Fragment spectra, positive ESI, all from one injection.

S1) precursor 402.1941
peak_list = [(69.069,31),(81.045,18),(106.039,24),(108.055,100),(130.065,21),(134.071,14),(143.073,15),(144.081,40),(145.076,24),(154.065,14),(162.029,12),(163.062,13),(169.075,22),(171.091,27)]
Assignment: Best ion formula, uncertain: C23H24N5O2+. Elutes at 4.5 min.
Peaks:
- 69.069 C5H9+
- 81.045 C4H5N2+
- 106.039 C5H4N3+
- 108.055 C5H6N3+
- 130.065 C9H8N+
- 134.071 C7H8N3+
- 143.073 C10H9N+•
- 144.081 C10H10N+
- 145.076 C9H9N2+
- 154.065 C11H8N+
- 162.029 C7H4N3O2+
- 163.062 C7H7N4O+
- 169.075 C11H9N2+
- 171.091 C11H11N2+

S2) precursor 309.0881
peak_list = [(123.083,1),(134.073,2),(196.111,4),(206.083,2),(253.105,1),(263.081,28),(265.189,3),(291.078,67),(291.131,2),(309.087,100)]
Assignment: Tentatively Flazin, O=C(O)c1cc2c([nH]c3ccccc32)c(-c2ccc(CO)o2)n1 (C17H12N2O4, [M+H]+). Elutes at 4.4 min.
Peaks:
- 263.081 C16H11N2O2+ (loss of CH2O2)
- 291.078 C17H11N2O3+ (loss of H2O)
- 309.087 precursor
Chance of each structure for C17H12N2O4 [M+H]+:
- Flazin, O=C(O)c1cc2c([nH]c3ccccc32)c(-c2ccc(CO)o2)n1: 67%
- Chaetominedione, O=c1[nH]c(=O)c(-c2ccc(CO)o2)c2[nH]c3ccccc3cc1-2: 6%
- O=C(O)c1ccc2c(=O)n3c(c(O)c2n1)-c1ccccc1CC3: 3%
- O=C1c2ncccc2-c2[nH]c(=O)c3cc(CO)c(CO)cc3c21: 3%
- something else: 21%

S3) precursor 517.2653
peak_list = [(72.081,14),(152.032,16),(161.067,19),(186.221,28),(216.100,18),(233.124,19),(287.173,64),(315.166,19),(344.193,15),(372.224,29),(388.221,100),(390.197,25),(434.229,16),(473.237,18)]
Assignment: Best ion formula, uncertain: C24H38N4NaO7+. Elutes at 4.4 min.
Peaks:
- 72.081 C4H10N+
- 152.032 C5H7NNaO3+
- 186.221 C12H28N+
- 344.193 C17H27N3NaO3+
- 372.224 C19H31N3NaO3+
- 390.197 C18H29N3NaO5+
- 434.229 C22H32N3O6+ (loss of C2H6NNaO)

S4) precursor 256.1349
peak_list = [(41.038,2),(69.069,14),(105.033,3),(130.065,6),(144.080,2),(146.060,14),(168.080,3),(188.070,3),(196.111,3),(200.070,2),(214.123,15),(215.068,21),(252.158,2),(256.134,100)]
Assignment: Composition C16H18NO2+; not identified further. Elutes at 4.3 min.
Peaks:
- 41.038 C3H5+
- 69.069 C5H9+
- 105.033 C7H5O+
- 130.065 C9H8N+
- 144.080 C10H10N+
- 146.060 C9H8NO+
- 168.080 C12H10N+ (loss of C4H8O2)
- 188.070 C11H10NO2+ (loss of C5H8)
- 196.111 C14H14N+ (loss of C2H4O2)
- 200.070 C12H10NO2+ (loss of C4H8)
- 214.123 C14H16NO+ (loss of C2H2O)
- 256.134 precursor

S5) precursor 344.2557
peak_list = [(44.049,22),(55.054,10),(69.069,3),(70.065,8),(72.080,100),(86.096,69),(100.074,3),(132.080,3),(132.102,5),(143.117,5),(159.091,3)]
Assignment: [M+H]+ of C17H33N3O4; a weak lead is Val-Leu-Ile, CCC(C)C(NC(=O)C(CC(C)C)NC(=O)C(N)C(C)C)C(=O)O or something close to it. Class: Polypeptides. Elutes at 4.0 min.
Peaks:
- 44.049 C2H6N+
- 55.054 C4H7+
- 70.065 C4H8N+
- 72.080 C4H10N+
- 86.096 C5H12N+
- 132.102 C6H14NO2+
- 143.117 C7H15N2O+

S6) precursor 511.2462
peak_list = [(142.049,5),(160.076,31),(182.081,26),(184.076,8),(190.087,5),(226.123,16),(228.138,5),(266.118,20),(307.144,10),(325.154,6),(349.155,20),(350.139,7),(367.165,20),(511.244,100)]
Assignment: Fragments with one fitting formula: 142.049 C6H8NO3+. Candidate ion formulas, none certain: C28H35N2O7+, score 0.11. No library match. Elutes at 4.1 min.

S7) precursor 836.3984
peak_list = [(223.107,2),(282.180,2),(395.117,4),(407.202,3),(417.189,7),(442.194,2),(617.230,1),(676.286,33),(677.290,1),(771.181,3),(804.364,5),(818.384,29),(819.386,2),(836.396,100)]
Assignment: Neutral losses: H2O to 818.384, CH4O to 804.364. Formula: undetermined. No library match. Elutes at 4.2 min.

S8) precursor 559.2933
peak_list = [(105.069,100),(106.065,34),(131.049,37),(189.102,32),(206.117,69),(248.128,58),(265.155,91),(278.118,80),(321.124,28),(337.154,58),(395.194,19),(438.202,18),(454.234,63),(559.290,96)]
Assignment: C32H39N4O5+; most likely C32H38N4O5 as [M+H]+. No structure assigned. Elutes at 4.4 min.
Peaks:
- 105.069 C8H9+
- 106.065 C7H8N+
- 131.049 C9H7O+
- 189.102 C11H13N2O+
- 206.117 C12H16NO2+
- 248.128 C14H18NO3+
- 265.155 C14H21N2O3+
- 278.118 C18H16NO2+
- 321.124 C19H17N2O3+
- 337.154 C20H21N2O3+
- 395.194 C23H27N2O4+
- 559.290 precursor
Chance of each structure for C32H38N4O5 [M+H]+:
- CC(C)C(NC(=O)CC(NC(=O)CC(NC(=O)CC(N)c1ccccc1)c1ccccc1)c1ccccc1)C(=O)O (in silico): 20%
- something else: 80%

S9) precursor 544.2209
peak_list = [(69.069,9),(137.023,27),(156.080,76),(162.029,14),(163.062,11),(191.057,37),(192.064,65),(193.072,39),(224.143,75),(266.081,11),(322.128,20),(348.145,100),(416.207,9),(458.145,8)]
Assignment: Fragments with one fitting formula: 156.080 C11H10N+, 69.069 C5H9+. Formula: undetermined. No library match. Elutes at 4.0 min.

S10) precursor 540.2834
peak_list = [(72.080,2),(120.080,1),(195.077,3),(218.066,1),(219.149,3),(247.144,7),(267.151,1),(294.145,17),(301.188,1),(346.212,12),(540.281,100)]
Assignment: Best ion formula, uncertain: C28H38N5O6+. Elutes at 4.0 min.
Peaks:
- 72.080 C4H10N+
- 120.080 C8H10N+
- 195.077 C9H11N2O3+
- 219.149 C13H19N2O+
- 247.144 C14H19N2O2+
- 346.212 C19H28N3O3+
- 540.281 precursor

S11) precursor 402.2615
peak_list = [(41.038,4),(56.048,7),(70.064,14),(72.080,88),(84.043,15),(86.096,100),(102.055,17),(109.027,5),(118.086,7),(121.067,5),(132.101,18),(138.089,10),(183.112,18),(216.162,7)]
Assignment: C19H36N3O6+; most likely C19H35N3O6 as [M+H]+. No structure assigned. Class: Polypeptides. This scan alone may not settle the call. Elutes at 3.9 min.
Peaks:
- 41.038 C3H5+
- 56.048 C3H6N+
- 70.064 C4H8N+
- 72.080 C4H10N+
- 84.043 C4H6NO+
- 86.096 C5H12N+
- 102.055 C4H8NO2+
- 118.086 C5H12NO2+
- 132.101 C6H14NO2+
- 183.112 C9H15N2O2+

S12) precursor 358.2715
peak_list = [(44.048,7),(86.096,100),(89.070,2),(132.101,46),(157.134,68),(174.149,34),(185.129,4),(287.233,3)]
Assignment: C18H36N3O4+; most likely C18H35N3O4 as [M+H]+. No structure assigned. Class: Polypeptides. Elutes at 4.3 min.
Peaks:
- 86.096 C5H12N+
- 132.101 C6H14NO2+
- 157.134 C8H17N2O+
- 174.149 C9H20NO2+
- 185.129 C9H17N2O2+

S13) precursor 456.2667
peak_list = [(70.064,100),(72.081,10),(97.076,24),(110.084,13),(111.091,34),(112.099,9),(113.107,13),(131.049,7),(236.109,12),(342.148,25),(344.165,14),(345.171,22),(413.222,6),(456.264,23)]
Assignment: Fragments with one fitting formula: 113.107 C6H13N2+, 97.076 C5H9N2+, 72.081 C4H10N+, 70.064 C4H8N+. Commonly read as 70.064 (proline immonium), though other structures fit. Formula: undetermined. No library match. Elutes at 3.8 min.

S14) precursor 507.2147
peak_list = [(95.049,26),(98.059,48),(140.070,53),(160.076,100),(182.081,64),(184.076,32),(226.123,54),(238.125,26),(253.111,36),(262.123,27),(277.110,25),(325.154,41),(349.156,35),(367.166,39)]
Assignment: Formula: undetermined. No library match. Elutes at 4.4 min.

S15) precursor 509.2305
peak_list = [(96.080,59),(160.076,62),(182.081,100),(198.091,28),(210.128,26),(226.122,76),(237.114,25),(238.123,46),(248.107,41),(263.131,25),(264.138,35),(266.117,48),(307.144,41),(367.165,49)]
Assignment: Fragments with one fitting formula: 96.080 C6H10N+. Formula: undetermined. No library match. Elutes at 4.3 min.

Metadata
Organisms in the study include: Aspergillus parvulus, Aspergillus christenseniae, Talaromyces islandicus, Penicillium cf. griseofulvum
MS platform: 6545 Q-TOF LC/MS
Study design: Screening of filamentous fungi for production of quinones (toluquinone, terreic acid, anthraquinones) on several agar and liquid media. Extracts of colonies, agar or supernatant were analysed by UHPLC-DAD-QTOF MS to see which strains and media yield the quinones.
Dataset: Production of fungal quinones - problems and prospects MS data
